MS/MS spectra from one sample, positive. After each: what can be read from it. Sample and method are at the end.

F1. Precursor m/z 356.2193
84.0810 ... 3 (C5H10N+); 86.0967 ... 6 (C5H12N+); 95.0606 ... 4 (C5H7N2+); 110.0714 ... 28 (C5H8N3+); 112.0871 ... 2 (C5H10N3+); 116.0707 ... 1 (C5H10NO2+); 120.0807 ... 5 (C8H10N+); 129.1022 ... 2 (C6H13N2O+); 130.0862 ... 2 (C6H12NO2+); 156.0770 ... 12 (C6H10N3O2+); 297.1815 ... 1 (C15H25N2O4+ loss of C2H5NO); 310.2129 ... 23 (C16H28N3O3+ loss of CH2O2); 312.2274 ... 3 (C16H30N3O3+ loss of CO2); 356.2185 ... 100 (C17H30N3O5+ precursor)
Call: C17H30N3O5+; most likely C17H29N3O5 as [M+H]+. No structure assigned. RT 2.1 min.

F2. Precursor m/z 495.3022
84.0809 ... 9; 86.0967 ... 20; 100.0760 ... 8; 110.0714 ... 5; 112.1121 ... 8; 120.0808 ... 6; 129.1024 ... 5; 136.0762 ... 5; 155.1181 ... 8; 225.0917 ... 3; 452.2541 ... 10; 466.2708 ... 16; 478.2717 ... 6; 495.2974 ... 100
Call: Fragments with one fitting formula: 155.1181 C8H15N2O+, 136.0762 C8H10NO+, 129.1024 C6H13N2O+, 120.0808 C8H10N+, 112.1121 C7H14N+, 110.0714 C5H8N3+, 100.0760 C5H10NO+, 86.0967 C5H12N+, 84.0809 C5H10N+. RT 2.1 min.

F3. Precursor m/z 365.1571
84.0810 ... 8 (C5H10N+); 86.0966 ... 8 (C5H12N+); 122.0236 ... 6 (C6H4NO2+); 132.0448 ... 7 (C8H6NO+); 166.0499 ... 11 (C8H8NO3+ loss of C7H13N5O2); 168.0661 ... 6 (C8H10NO3+ loss of C7H11N5O2); 170.0816 ... 7 (C8H12NO3+ loss of C7H9N5O2); 182.0450 ... 19 (C8H8NO4+ loss of C7H13N5O); 196.0608 ... 32 (C9H10NO4+ loss of C6H11N5O); 244.1078 ... 7 (C13H14N3O2+ loss of C2H7N3O3); 250.1451 ... 7; 330.1203 ... 100 (C15H16N5O4+ loss of H2O + NH3); 333.1107 ... 12; 348.1308 ... 77 (C15H18N5O5+ loss of NH3)
Call: Tentative composition C15H21N6O5+. RT 2.2 min.

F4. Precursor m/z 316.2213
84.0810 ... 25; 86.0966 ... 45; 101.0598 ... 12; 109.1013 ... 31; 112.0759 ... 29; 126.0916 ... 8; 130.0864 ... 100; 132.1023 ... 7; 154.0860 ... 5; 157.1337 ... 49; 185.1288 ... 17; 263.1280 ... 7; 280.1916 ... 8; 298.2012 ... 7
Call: Fragments with one fitting formula: 157.1337 C8H17N2O+, 132.1023 C6H14NO2+, 130.0864 C6H12NO2+, 126.0916 C7H12NO+, 112.0759 C6H10NO+, 109.1013 C8H13+, 101.0598 C5H9O2+, 86.0966 C5H12N+, 84.0810 C5H10N+. RT 2.2 min.

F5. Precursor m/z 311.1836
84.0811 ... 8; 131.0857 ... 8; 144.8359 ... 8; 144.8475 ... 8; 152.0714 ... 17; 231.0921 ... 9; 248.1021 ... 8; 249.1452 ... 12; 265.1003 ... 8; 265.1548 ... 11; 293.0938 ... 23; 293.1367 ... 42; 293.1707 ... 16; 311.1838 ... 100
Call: Fragments with one fitting formula: 131.0857 C10H11+, 84.0811 C5H10N+. RT 2.3 min.

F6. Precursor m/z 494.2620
86.0967 ... 21 (C5H12N+); 107.0493 ... 12 (C7H7O+); 120.0810 ... 90 (C8H10N+); 141.0658 ... 10 (C6H9N2O2+); 159.0588 ... 9; 177.1023 ... 40 (C10H13N2O+); 198.0876 ... 30 (C8H12N3O3+); 205.0971 ... 10 (C11H13N2O2+); 216.0978 ... 8 (C8H14N3O4+); 261.1266 ... 14 (C17H15N3+•); 262.1299 ... 15 (C12H16N5O2+); 279.1711 ... 15 (C15H23N2O3+); 335.1726 ... 36 (C16H23N4O4+ loss of C7H13NO3); 396.1673 ... 100 (C20H22N5O4+ loss of C3H14O3)
Call: Tentative composition C23H36N5O7+. RT 2.3 min.
Possible structures for C23H35N5O7 [M+H]+ (probability): 0.12 CCC(C)C(NC(=O)C(Cc1ccccc1)NC(=O)CNC(=O)CNC(=O)C(N)C(C)O)C(=O)O (in silico); 0.88 other

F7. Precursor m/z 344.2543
85.0286 ... 10 (C4H5O2+); 86.0966 ... 100 (C5H12N+); 95.0856 ... 7 (C7H11+); 119.0853 ... 3; 137.0969 ... 5 (C9H13O+); 159.0442 ... 4 (C10H7O2+ loss of C7H27N3O2); 177.0546 ... 15 (C10H9O3+ loss of C7H25N3O); 185.1652 ... 98 (C10H21N2O+ loss of C7H13NO3); 199.1808 ... 6 (C11H23N2O+ loss of C6H11NO3); 213.1598 ... 40 (C11H21N2O2+ loss of C6H13NO2); 231.1718 ... 4; 239.1267 ... 5; 245.1867 ... 7 (C12H25N2O3+ loss of C5H9NO); 326.2361 ... 3
Call: [M+H]+ of C17H33N3O4; a weak lead is Val-Leu-Ile, CCC(C)C(NC(=O)C(CC(C)C)NC(=O)C(N)C(C)C)C(=O)O or something close to it. Likely class: Polypeptides. RT 2.3 min.

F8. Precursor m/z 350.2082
86.0966 ... 28 (C5H12N+); 120.0809 ... 100 (C8H10N+); 132.1022 ... 11 (C6H14NO2+); 157.1338 ... 14 (C8H17N2O+ loss of C10H11NO3); 166.0862 ... 8 (C9H12NO2+ loss of C9H16N2O2); 185.1288 ... 8 (C9H17N2O2+ loss of C9H11NO2); 191.1180 ... 49 (C11H15N2O+ loss of C7H13NO3); 203.1390 ... 7 (C9H19N2O3+ loss of C9H9NO); 219.1133 ... 19 (C12H15N2O2+ loss of C6H13NO2); 237.0854 ... 5; 237.1225 ... 3; 279.1678 ... 2; 297.1130 ... 3
Call: [M+H]+ of C18H27N3O4; a weak lead is Ala-Phe-Ile, CCC(C)C(NC(=O)C(Cc1ccccc1)NC(=O)C(C)N)C(=O)O or something close to it. RT 2.3 min.
Possible structures for C18H27N3O4 [M+H]+ (probability): 0.16 Ala-Phe-Leu, CC(C)CC(NC(=O)C(Cc1ccccc1)NC(=O)C(C)N)C(=O)O; 0.12 Ala-Phe-Ile, CCC(C)C(NC(=O)C(Cc1ccccc1)NC(=O)C(C)N)C(=O)O; 0.72 other

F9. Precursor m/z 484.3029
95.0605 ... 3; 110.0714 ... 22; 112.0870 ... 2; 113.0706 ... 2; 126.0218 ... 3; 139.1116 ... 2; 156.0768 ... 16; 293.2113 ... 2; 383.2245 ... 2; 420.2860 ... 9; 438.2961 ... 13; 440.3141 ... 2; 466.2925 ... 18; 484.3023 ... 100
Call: Neutral losses: H2O to 466.2925, CH2O2 to 438.2961, CH2O2 + H2O to 420.2860. Tentative formulas, best first: C24H42N3O7+ (score 0.67, explains 91%). The first would be C24H41N3O7 as [M+H]+. Under C24H42N3O7+: main product ions: 466.2925 C24H40N3O6+, 440.3141 C23H42N3O5+, 438.2961 C23H40N3O5+, 420.2860 C23H38N3O4+, 293.2113 C18H29O3+, 156.0768 C6H10N3O2+, 139.1116 C9H15O+, 113.0706 C5H9N2O+, 112.0870 C5H10N3+, 110.0714 C5H8N3+, 95.0605 C5H7N2+. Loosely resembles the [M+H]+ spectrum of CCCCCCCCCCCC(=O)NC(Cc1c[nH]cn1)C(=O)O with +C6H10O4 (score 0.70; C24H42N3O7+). RT 2.5 min.

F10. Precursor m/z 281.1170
107.0492 ... 58 (C7H7O+ loss of C11H10O2); 133.0649 ... 23 (C9H9O+ loss of C9H8O2); 136.0913 ... 4; 145.0646 ... 9 (C10H9O+ loss of C8H8O2); 161.0593 ... 15 (C10H9O2+ loss of C8H8O); 187.0756 ... 19 (C12H11O2+ loss of C6H6O); 208.8294 ... 4; 216.9521 ... 5; 235.1116 ... 5 (C17H15O+ loss of CH2O2); 237.0924 ... 4; 239.1063 ... 7 (C16H15O2+ loss of C2H2O); 263.1054 ... 26; 263.1647 ... 7; 281.1169 ... 100 (C18H17O3+ precursor)
Call: Composition C18H17O3+; not identified further. RT 2.6 min.
Possible structures (probability): 0.24 Enterolactone, O=C1OCC(Cc2cccc(O)c2)C1Cc1cccc(O)c1 as [M+H-H2O]+; 0.09 O=CC(=Cc1ccc(O)cc1)CC=Cc1ccc(O)cc1 as [M+H]+; 0.67 other

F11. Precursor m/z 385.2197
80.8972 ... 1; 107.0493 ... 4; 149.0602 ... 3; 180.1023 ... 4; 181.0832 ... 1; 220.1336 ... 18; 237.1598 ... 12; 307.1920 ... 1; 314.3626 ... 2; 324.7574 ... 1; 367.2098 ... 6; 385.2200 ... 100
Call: Tentative composition C18H34NaO7+. Another ion of the same compound would help confirm this. RT 2.6 min.

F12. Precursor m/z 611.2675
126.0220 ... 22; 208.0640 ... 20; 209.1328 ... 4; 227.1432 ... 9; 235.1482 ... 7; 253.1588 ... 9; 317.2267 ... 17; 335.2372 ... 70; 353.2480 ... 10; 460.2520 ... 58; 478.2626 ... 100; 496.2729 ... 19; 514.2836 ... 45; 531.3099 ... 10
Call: C26H47N2O10S2+; most likely C26H43NO10S2 as [M+NH4]+. No structure assigned. RT 2.7 min.

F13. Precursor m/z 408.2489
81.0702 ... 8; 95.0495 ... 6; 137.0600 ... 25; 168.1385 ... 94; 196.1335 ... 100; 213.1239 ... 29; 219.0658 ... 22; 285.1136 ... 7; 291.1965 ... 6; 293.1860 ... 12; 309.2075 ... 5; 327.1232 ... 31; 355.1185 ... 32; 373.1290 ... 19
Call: Fragments with one fitting formula: 168.1385 C10H18NO+, 95.0495 C6H7O+, 81.0702 C6H9+. RT 2.7 min.

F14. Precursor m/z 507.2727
85.0286 ... 20 (C4H5O2+); 119.0856 ... 12 (C9H11+); 126.0221 ... 27 (C2H8NO3S+); 137.0960 ... 8 (C9H13O+); 144.1020 ... 12 (C7H14NO2+); 175.1484 ... 12 (C13H19+); 180.1014 ... 6 (C10H14NO2+); 185.1328 ... 13 (C14H17+); 203.1437 ... 13 (C14H19O+); 221.1537 ... 29 (C14H21O2+); 346.1683 ... 9 (C16H28NO5S+ loss of C7H15NO3); 381.2762 ... 8 (C21H37N2O4+ loss of C2H6O4S); 382.2589 ... 33 (C21H36NO5+ loss of C2H7NO3S); 507.2731 ... 100 (C23H43N2O8S+ precursor)
Call: C23H43N2O8S+; most likely C23H42N2O8S as [M+H]+. No structure assigned. RT 2.8 min.
Possible structures for C23H42N2O8S [M+H]+ (probability): 0.11 C[N+](C)(C)CC(CC(=O)[O-])OC(=O)CCCCCCCC=CCCCC(=O)NCCS(=O)(=O)O (in silico); 0.89 other

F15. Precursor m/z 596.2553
126.0221 ... 40 (C2H8NO3S+); 159.1172 ... 7 (C12H15+); 199.1484 ... 5 (C15H19+); 208.0641 ... 12 (C7H14NO4S+); 209.1323 ... 17 (C16H17+); 211.1476 ... 4 (C16H19+); 213.1647 ... 9 (C16H21+); 227.1432 ... 15 (C16H19O+); 227.1789 ... 8 (C17H23+); 241.1953 ... 6 (C18H25+); 319.2423 ... 30 (C24H31+); 337.2530 ... 52 (C24H33O+); 462.2680 ... 100; 480.2766 ... 7
Call: Composition C26H46NO10S2+; not identified further. Likely class: Steroids and steroid derivatives. RT 2.8 min.

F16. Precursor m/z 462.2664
126.0221 ... 90 (C2H8NO3S+); 159.1171 ... 21 (C12H15+); 171.1171 ... 14 (C13H15+); 185.1331 ... 13 (C14H17+); 199.1483 ... 20 (C15H19+); 208.0640 ... 23 (C7H14NO4S+); 209.1329 ... 44 (C16H17+); 213.1644 ... 15 (C16H21+); 225.1646 ... 12 (C17H21+); 227.1436 ... 38 (C16H19O+); 227.1798 ... 14 (C17H23+); 319.2427 ... 56 (C24H31+ loss of C2H9NO4S); 337.2528 ... 92 (C24H33O+ loss of C2H7NO3S); 462.2680 ... 100 (C26H40NO4S+ precursor)
Call: Tentative composition C26H40NO4S+. RT 2.8 min.

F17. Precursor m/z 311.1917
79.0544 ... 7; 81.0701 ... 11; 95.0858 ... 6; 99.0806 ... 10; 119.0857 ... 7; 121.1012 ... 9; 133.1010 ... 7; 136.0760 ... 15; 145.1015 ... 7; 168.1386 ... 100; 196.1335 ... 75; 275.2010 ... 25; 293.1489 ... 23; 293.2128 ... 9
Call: Fragments with one fitting formula: 168.1386 C10H18NO+, 136.0760 C8H10NO+, 99.0806 C6H11O+, 95.0858 C7H11+, 81.0701 C6H9+, 79.0544 C6H7+. RT 2.8 min.

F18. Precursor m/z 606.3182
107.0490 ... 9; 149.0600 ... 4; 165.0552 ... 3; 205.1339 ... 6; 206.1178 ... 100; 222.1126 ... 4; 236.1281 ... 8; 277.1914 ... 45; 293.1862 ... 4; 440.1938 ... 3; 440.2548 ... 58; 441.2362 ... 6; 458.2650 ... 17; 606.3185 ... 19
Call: Fragments with one fitting formula: 107.0490 C7H7O+. Tentative formulas, best first: C34H44N3O7+ (score 0.17, explains 94%). RT 2.9 min.

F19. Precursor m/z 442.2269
95.0855 ... 5 (C7H11+); 107.0857 ... 4 (C8H11+); 135.1168 ... 11 (C10H15+); 147.1171 ... 5 (C11H15+); 161.1328 ... 7 (C12H17+); 187.1484 ... 4; 243.2112 ... 100 (C18H27+ loss of C4H9NO6S); 271.2058 ... 12 (C19H27O+ loss of C3H9NO5S); 289.2163 ... 16 (C19H29O2+ loss of C3H7NO4S); 317.2112 ... 11 (C20H29O3+ loss of C2H7NO3S); 353.2488 ... 9; 371.2576 ... 11; 389.2726 ... 4; 442.2261 ... 13 (C22H36NO6S+ precursor)
Call: Tentative composition C22H36NO6S+. RT 3.5 min.

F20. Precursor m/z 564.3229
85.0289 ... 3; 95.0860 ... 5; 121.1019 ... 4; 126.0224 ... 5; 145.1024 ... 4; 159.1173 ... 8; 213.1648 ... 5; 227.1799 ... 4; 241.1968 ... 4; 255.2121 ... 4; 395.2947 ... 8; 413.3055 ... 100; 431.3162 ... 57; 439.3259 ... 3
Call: C27H50NO9S+; most likely C27H46O9S as [M+NH4]+. No structure assigned. RT 3.8 min.

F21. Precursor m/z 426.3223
135.1172 ... 6 (C10H15+); 145.1016 ... 5 (C11H13+); 147.1171 ... 8 (C11H15+); 159.1172 ... 16 (C12H15+); 161.1329 ... 10 (C12H17+); 173.1327 ... 7 (C13H17+); 199.1483 ... 6 (C15H19+); 213.1638 ... 6 (C16H21+); 277.1081 ... 9; 292.1314 ... 10; 319.2433 ... 8; 337.2527 ... 23 (C24H33O+ loss of H11NO4); 355.2637 ... 100 (C24H35O2+ loss of H9NO3); 373.2744 ... 36 (C24H37O3+ loss of 2 H2O + NH3)
Call: [M+NH4]+ of C24H40O5, probably Muricholic acid, CC(CCC(=O)O)C1CCC2C3C(O)C(O)C4CC(O)CCC4(C)C3CCC12C. Likely class: Steroids and steroid derivatives. RT 3.8 min.
Possible structures for C24H40O5 [M+NH4]+ (probability): 0.72 Muricholic acid, CC(CCC(=O)O)C1CCC2C3C(O)C(O)C4CC(O)CCC4(C)C3CCC12C; 0.05 CC(CCC(=O)O)C1CCC2C3C(O)CC4CC(O)CCC4(C)C3C(O)CC12C; 0.23 other

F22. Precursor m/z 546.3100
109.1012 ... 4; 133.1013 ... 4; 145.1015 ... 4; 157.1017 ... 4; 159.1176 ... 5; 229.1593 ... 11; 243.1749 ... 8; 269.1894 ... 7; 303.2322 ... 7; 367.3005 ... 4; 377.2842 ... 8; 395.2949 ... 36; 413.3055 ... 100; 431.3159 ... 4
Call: Tentative composition C27H48NO8S+. RT 4.4 min.

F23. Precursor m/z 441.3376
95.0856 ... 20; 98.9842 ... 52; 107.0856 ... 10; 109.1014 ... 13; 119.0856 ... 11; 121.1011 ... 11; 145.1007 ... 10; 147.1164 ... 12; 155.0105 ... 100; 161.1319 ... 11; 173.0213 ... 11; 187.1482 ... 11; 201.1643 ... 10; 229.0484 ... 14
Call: Fragments with one fitting formula: 147.1164 C11H15+, 121.1011 C9H13+, 119.0856 C9H11+, 109.1014 C8H13+, 107.0856 C8H11+, 95.0856 C7H11+. RT 5.7 min.

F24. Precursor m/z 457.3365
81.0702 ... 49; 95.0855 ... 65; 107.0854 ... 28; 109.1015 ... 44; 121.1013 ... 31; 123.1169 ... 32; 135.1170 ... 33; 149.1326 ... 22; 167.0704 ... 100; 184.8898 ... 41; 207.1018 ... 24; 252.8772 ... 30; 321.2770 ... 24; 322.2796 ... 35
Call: Fragments with one fitting formula: 149.1326 C11H17+, 135.1170 C10H15+, 123.1169 C9H15+, 121.1013 C9H13+, 109.1015 C8H13+, 107.0854 C8H11+, 95.0855 C7H11+, 81.0702 C6H9+. RT 7.1 min.

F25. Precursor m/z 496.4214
81.0702 ... 5 (C6H9+); 89.0599 ... 100; 93.0701 ... 3; 95.0855 ... 3; 107.0860 ... 4; 109.1012 ... 5 (C8H13+); 133.0861 ... 62; 135.1171 ... 7 (C10H15+); 155.0109 ... 4; 177.1123 ... 17; 187.0757 ... 11; 195.1236 ... 4 (C8H19O5+); 239.1496 ... 4; 283.1756 ... 64 (C12H27O7+)
Call: C26H58NO7+; most likely C26H54O7 as [M+NH4]+. No structure assigned. Likely class: Organooxygen compounds. RT 7.4 min.
Possible structures for C26H54O7 [M+NH4]+ (probability): 0.30 3,6,9,12,15,18-Hexaoxadotriacontan-1-ol, CCCCCCCCCCCCCCOCCOCCOCCOCCOCCOCCO; 0.07 CCCCCCCCCCCCC(C)OCCOCCOCCOCCOCCOCCO (in silico); 0.63 other

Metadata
Species: Mus musculus
Acquired on: Q Exactive
Sample metadata: method: LC-MS/MS positive mode, Q Exactive, C18; extract: 50% methanol in water; material: feces
Title: Sex differences in HCC mouse fecal
Keywords: bile acids, cholestasis, sex differences, fecal
